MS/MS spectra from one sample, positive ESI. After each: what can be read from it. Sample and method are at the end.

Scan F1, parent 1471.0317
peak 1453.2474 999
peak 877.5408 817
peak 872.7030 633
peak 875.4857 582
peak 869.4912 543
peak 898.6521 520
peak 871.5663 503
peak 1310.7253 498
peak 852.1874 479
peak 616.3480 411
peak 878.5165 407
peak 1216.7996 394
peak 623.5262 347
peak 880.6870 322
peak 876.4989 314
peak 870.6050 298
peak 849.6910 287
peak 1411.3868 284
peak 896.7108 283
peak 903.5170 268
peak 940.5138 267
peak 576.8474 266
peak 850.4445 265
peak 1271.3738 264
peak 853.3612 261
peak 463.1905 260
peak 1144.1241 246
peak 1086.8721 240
Ion formula probably C81H150NO17P2+. A better scan would help confirm this. Much of the strong signal is not assigned to this ion. RT = 3986 s

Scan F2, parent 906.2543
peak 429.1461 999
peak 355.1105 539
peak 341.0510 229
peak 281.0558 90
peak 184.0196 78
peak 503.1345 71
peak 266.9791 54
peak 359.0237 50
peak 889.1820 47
Likely siloxane background ion. A better scan would help confirm this. (p = 0.93). RT = 3988 s

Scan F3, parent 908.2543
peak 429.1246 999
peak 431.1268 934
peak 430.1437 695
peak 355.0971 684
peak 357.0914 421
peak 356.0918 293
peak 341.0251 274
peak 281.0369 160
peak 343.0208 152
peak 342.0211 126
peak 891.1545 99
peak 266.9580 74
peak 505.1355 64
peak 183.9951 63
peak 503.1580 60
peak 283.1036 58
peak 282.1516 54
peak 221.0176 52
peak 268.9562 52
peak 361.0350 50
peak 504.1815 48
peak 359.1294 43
Likely siloxane background ion. A better scan would help confirm this. (p = 0.93). RT = 3988 s

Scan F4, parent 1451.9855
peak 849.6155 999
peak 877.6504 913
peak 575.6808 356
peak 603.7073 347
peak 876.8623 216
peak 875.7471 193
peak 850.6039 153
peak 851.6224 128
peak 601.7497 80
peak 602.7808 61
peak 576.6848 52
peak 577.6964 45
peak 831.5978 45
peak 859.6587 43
Ion formula probably C79H146NaO17P2+. A better scan would help confirm this. Much of the strong signal is not assigned to this ion. RT = 3989 s

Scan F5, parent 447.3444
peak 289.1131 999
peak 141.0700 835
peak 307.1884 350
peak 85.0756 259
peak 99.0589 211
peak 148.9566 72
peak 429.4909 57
Likely formula C28H46O4 ([M+H]+, ion C28H47O4+). Much of the strong signal is not assigned to this ion. RT = 3992 s

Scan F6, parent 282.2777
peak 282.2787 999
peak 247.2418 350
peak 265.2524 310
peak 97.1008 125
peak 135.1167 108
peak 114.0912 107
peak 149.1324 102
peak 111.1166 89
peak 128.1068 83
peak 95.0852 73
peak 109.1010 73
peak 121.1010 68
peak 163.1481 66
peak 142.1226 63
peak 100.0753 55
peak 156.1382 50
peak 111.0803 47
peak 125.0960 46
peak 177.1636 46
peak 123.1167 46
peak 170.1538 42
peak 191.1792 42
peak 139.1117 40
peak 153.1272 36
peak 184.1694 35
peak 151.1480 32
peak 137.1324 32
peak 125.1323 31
Tentatively the lipid FA 18:1 amide (C18H35NO, [M+H]+). (p = 0.61). RT = 3996 s.
Fragment ions: 282.2787 C18H36NO+ precursor; 265.2524 C18H33O+ (NH3 lost); 247.2418 C18H31+ (H2O + NH3 lost); 184.1694 C11H22NO+ (C7H14 lost); 170.1538 C10H20NO+ (C8H16 lost); 156.1382 C9H18NO+ (C9H18 lost); 153.1272 C10H17O+ (C8H19N lost); 151.1480 C11H19+ (C7H17NO lost); 149.1324 C11H17+ (C7H19NO lost); 142.1226 C8H16NO+ (C10H20 lost); 139.1117 C9H15O+ (C9H21N lost); 137.1324 C10H17+ (C8H19NO lost); 135.1167 C10H15+ (C8H21NO lost); 128.1068 C7H14NO+ (C11H22 lost); 125.1323 C9H17+ (C9H19NO lost); 125.0960 C8H13O+ (C10H23N lost); 123.1167 C9H15+ (C9H21NO lost); 121.1010 C9H13+ (C9H23NO lost); 114.0912 C6H12NO+ (C12H24 lost); 111.1166 C8H15+ (C10H21NO lost); 111.0803 C7H11O+ (C11H25N lost); 109.1010 C8H13+ (C10H23NO lost); 100.0753 C5H10NO+ (C13H26 lost); 97.1008 C7H13+ (C11H23NO lost); 95.0852 C7H11+ (C11H25NO lost)

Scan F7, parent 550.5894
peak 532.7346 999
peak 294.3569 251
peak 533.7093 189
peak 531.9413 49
Likely inorganic or metal-containing ion. (p = 0.80). RT = 3999 s

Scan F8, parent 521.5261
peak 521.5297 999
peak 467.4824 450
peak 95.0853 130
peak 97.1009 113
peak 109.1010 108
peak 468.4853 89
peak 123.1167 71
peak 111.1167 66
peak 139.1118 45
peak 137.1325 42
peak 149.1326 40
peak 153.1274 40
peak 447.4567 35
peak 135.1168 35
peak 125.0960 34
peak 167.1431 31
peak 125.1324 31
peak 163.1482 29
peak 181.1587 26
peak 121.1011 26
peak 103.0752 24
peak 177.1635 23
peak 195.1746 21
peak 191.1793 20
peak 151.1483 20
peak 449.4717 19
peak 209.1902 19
Tentative formulas, best first: C35H69O2+ (94% of fragment height). If C35H69O2+: fragments: 467.4824 C31H63O2+, 449.4717 C31H61O+, 447.4567 C31H59O+, 209.1902 C14H25O+, 195.1746 C13H23O+, 191.1793 C14H23+, 181.1587 C12H21O+, 177.1635 C13H21+, 167.1431 C11H19O+, 163.1482 C12H19+, 153.1274 C10H17O+, 151.1483 C11H19+, 149.1326 C11H17+, 139.1118 C9H15O+, 137.1325 C10H17+, 135.1168 C10H15+, 125.1324 C9H17+, 125.0960 C8H13O+, 123.1167 C9H15+, 121.1011 C9H13+, 111.1167 C8H15+, 109.1010 C8H13+, 103.0752 C5H11O2+, 97.1009 C7H13+, 95.0853 C7H11+. RT = 4003 s

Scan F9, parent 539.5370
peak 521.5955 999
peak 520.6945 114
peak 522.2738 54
Likely inorganic or metal-containing ion. (p = 0.65). RT = 4004 s

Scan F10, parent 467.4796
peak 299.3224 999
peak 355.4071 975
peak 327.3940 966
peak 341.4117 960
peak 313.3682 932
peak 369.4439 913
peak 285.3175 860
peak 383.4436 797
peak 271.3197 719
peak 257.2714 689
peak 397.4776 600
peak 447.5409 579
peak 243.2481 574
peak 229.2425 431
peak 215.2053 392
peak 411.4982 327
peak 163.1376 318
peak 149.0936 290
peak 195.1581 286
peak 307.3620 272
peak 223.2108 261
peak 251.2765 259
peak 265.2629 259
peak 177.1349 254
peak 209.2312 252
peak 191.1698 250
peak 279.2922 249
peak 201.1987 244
Ion formula probably C31H63O2+. A better scan would help confirm this. Much of the strong signal is not assigned to this ion. RT = 4004 s

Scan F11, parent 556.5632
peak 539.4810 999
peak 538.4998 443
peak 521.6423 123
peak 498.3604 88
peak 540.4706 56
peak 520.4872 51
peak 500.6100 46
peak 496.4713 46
Ion formula probably C35H74NO3+. A better scan would help confirm this. Much of the strong signal is not assigned to this ion. RT = 4005 s

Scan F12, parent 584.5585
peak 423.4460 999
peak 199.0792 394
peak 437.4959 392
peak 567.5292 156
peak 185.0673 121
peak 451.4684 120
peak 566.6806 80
Ion formula probably C36H74NO4+. RT = 4008 s

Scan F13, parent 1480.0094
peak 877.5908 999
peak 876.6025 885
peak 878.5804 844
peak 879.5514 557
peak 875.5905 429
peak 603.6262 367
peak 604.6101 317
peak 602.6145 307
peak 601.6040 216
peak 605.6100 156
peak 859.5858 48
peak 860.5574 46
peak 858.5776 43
Ion formula probably C81H148NaO17P2+. What was isolated is the M+2 isotope of that ion. RT = 4009 s

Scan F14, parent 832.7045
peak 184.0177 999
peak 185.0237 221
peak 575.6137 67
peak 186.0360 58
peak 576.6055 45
Ion formula probably C48H97NO7P+. What was isolated is the M+2 isotope of that ion. RT = 4010 s

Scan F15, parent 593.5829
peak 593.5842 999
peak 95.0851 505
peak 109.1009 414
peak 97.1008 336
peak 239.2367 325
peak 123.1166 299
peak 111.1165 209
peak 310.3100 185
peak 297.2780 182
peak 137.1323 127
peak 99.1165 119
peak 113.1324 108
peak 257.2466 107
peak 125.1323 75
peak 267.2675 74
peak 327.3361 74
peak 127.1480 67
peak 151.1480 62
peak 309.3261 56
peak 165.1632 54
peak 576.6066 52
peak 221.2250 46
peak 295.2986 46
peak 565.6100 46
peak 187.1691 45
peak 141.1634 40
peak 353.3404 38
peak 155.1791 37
Ion formula probably C39H77O3+. A better scan would help confirm this. (p = 0.71). RT = 4011 s.
Fragment ions: 593.5842 C39H77O3+ precursor; 353.3404 C23H45O2+; 297.2780 C19H37O2+; 295.2986 C20H39O+; 267.2675 C18H35O+; 257.2466 C16H33O2+; 239.2367 C16H31O+; 187.1691 C11H23O2+; 165.1632 C12H21+; 155.1791 C11H23+; 151.1480 C11H19+; 141.1634 C10H21+; 137.1323 C10H17+; 127.1480 C9H19+; 125.1323 C9H17+; 123.1166 C9H15+; 113.1324 C8H17+; 111.1165 C8H15+; 109.1009 C8H13+; 99.1165 C7H15+; 97.1008 C7H13+; 95.0851 C7H11+

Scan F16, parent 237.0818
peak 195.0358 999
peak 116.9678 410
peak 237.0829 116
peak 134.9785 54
Probably not a sample metabolite as such: calcium adduct ion, CaC8H21O3S+. (p = 0.93). RT = 4012 s

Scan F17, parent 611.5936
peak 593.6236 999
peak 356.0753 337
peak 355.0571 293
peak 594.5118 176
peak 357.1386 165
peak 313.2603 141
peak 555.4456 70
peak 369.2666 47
The ion is C39H79O4+. A better scan would help confirm this. Much of the strong signal is not assigned to this ion. RT = 4014 s

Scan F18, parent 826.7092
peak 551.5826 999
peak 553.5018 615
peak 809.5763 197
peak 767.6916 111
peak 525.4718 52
The ion is C49H96NO8+. A better scan would help confirm this. RT = 4018 s

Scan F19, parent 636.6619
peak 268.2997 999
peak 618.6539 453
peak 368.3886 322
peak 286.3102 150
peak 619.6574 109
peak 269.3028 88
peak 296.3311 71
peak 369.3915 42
[M+H]+ of C42H85NO2; a weak lead is N-[(2S,3R)-3-hydroxyoctadecan-2-yl]tetracosanamide, CCCCCCCCCCCCCCCCCCCCCCCC(=O)NC(C)C(O)CCCCCCCCCCCCCCC or something close to it. (p = 0.52). RT = 4018 s.
Fragment ions: 618.6539 C42H84NO+ (H2O lost); 368.3886 C24H50NO+; 296.3311 C20H42N+; 286.3102 C18H40NO+; 268.2997 C18H38N+
Chance of each structure for C42H85NO2 [M+H]+: N-[(2S,3R)-3-hydroxyoctadecan-2-yl]tetracosanamide, CCCCCCCCCCCCCCCCCCCCCCCC(=O)NC(C)C(O)CCCCCCCCCCCCCCC: 52%; N-(1-hydroxyoctadecan-2-yl)tetracosanamide, CCCCCCCCCCCCCCCCCCCCCCCC(=O)NC(CO)CCCCCCCCCCCCCCCC: 5%; something else: 43%

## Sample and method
Source: Homo sapiens
Acquired on: LTQ Orbitrap Velos
Preparation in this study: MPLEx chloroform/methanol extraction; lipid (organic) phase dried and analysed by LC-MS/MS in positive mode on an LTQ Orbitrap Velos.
Sample metadata: treatment: MERS-CoV delta35 mutant infection; time: 7 hours; material: Calu-3 2B4 cells; method: lipidomics, positive mode
Dataset: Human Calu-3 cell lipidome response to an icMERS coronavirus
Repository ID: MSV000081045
